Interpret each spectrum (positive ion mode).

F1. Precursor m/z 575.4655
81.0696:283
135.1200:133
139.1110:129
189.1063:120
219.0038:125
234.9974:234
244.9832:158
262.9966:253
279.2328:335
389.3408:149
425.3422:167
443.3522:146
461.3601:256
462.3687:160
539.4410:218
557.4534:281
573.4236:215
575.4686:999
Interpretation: Candidate ion formulas, none certain: C31H63N2O7+, score 0.19. Losses from the precursor: H2O to 557.4534. Fragments with one fitting formula: 81.0696 C6H9+. RT 7.4 min.

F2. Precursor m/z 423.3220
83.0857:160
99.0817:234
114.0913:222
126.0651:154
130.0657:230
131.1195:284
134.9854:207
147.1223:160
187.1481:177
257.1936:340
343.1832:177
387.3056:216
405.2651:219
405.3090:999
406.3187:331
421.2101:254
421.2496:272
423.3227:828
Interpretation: Tentative composition C24H43N2O4+. RT 4.5 min.

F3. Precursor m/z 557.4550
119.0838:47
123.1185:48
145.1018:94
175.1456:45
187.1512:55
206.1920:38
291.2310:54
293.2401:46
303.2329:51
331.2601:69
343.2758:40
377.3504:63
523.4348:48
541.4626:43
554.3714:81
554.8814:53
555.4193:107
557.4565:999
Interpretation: Tentative composition C36H61O4+. This scan alone may not settle the call. RT 8.3 min.

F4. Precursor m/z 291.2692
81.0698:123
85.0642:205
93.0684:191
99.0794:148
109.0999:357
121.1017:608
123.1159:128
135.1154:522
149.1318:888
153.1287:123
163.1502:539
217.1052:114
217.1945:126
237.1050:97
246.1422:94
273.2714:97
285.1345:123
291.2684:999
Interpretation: Ion formula C20H35O+; adduct and structure open. RT 6.1 min.

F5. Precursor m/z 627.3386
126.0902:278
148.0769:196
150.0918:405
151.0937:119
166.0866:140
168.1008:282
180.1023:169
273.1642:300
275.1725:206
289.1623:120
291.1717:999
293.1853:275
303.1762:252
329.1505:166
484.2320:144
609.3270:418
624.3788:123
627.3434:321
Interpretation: Tentative composition C33H47N4O8+. This ion alone may not settle the call. Estimated probability 0.56. RT 3.8 min.
Annotated peaks: 627.3434 = C33H47N4O8+ precursor | 609.3270 = C33H45N4O7+ loss of H2O | 484.2320 = C27H34NO7+ loss of C6H13N3O | 329.1505 = C18H21N2O4+ | 293.1853 = C16H25N2O3+ | 291.1717 = C19H21N3+• | 273.1642 = C21H21+ | 180.1023 = C10H14NO2+ | 168.1008 = C7H12N4O+• | 166.0866 = C9H12NO2+ | 150.0918 = C9H12NO+

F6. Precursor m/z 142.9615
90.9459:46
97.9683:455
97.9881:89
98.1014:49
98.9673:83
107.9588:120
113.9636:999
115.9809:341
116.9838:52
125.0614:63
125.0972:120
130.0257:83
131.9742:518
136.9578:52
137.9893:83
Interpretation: Reads as inorganic or metal-containing ion. Estimated probability 0.80. RT 11.6 min.

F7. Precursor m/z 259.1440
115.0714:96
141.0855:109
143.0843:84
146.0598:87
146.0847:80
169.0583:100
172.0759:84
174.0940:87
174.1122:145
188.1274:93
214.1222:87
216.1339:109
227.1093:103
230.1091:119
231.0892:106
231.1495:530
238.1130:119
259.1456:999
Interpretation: Losses from the precursor: CO to 231.1495, CH3NO to 214.1222. RT 4.2 min.

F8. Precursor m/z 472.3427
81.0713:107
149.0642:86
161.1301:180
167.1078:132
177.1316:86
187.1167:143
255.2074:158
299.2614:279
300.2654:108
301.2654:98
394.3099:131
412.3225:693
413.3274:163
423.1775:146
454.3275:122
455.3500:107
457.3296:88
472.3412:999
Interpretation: Ion formula C29H46NO4+; adduct and structure open. RT 5.6 min.

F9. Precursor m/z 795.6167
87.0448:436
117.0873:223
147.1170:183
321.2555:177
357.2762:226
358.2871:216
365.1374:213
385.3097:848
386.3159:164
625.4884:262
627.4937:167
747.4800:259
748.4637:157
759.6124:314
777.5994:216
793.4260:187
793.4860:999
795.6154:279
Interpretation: Fragments with one fitting formula: 147.1170 C11H15+. RT 9.2 min.

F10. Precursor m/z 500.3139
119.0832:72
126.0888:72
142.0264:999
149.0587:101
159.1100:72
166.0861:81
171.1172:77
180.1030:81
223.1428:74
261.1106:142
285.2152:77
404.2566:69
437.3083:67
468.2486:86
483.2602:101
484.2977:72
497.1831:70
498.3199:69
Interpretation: Tentative composition C26H47NO6P+. Estimated probability 0.83. RT 4.2 min.
Annotated peaks: 404.2566 = C20H39NO5P+ loss of C6H8O | 171.1172 = C13H15+ | 166.0861 = C9H12NO2+ | 149.0587 = C9H9O2+ | 142.0264 = C2H9NO4P+

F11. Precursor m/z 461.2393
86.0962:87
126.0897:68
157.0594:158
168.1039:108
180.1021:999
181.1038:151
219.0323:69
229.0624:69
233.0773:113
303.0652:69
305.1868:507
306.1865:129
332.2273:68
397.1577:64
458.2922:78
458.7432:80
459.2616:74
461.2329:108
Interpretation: Fragments with one fitting formula: 86.0962 C5H12N+. RT 3.2 min.

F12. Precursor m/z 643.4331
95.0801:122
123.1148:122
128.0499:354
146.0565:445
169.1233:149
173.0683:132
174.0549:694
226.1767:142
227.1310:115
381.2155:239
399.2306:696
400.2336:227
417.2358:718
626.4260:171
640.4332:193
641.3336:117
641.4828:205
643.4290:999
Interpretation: Fragments with one fitting formula: 128.0499 C9H6N+. RT 7.4 min.

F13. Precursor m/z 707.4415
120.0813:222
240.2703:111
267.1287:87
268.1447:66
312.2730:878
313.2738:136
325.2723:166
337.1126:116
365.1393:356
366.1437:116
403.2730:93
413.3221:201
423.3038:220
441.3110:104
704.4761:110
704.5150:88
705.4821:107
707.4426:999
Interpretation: Fragments with one fitting formula: 120.0813 C8H10N+. Commonly read as 120.0813 (phenylalanine immonium), though other structures fit. RT 7.3 min.

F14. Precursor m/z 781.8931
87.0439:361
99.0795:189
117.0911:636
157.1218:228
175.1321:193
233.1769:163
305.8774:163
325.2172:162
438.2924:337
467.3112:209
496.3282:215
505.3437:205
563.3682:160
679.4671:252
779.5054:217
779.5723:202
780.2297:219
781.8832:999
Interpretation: Fragments with one fitting formula: 117.0911 C6H13O2+, 87.0439 C4H7O2+. RT 9.8 min.

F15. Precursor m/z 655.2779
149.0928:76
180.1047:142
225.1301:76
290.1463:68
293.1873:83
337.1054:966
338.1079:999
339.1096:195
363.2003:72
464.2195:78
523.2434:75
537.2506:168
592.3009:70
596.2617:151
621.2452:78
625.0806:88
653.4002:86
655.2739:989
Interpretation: Tentative composition C36H39N4O8+. Estimated probability 0.57. RT 4.4 min.
Annotated peaks: 655.2739 = C36H39N4O8+ precursor | 537.2506 = C32H33N4O4+ loss of C4H6O4 | 523.2434 = C29H35N2O7+ loss of C7H4N2O | 338.1079 = C27H14+• | 149.0928 = C5H13N2O3+

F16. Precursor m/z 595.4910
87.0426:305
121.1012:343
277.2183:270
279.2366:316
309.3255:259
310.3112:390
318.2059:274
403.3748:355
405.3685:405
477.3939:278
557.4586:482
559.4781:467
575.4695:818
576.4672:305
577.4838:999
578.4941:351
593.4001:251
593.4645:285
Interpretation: Tentative composition C36H67O6+. This scan alone may not settle the call. RT 8.1 min.

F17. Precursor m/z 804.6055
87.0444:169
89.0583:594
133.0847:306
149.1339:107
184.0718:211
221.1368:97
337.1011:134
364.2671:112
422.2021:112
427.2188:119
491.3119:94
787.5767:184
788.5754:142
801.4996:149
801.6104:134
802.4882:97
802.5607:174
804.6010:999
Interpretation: Losses from the precursor: NH3 to 787.5767. Fragments with one fitting formula: 87.0444 C4H7O2+. RT 7.1 min.

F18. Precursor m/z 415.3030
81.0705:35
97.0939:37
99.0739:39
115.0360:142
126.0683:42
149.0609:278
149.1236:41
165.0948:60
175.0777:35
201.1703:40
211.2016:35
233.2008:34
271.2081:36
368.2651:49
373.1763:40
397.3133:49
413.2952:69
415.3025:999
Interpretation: Fragments with one fitting formula: 81.0705 C6H9+. RT 5.9 min.

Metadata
Species: Homo sapiens
Acquired on: maXis
Sample: material: feces
Dataset: Danone fermentation study
MassIVE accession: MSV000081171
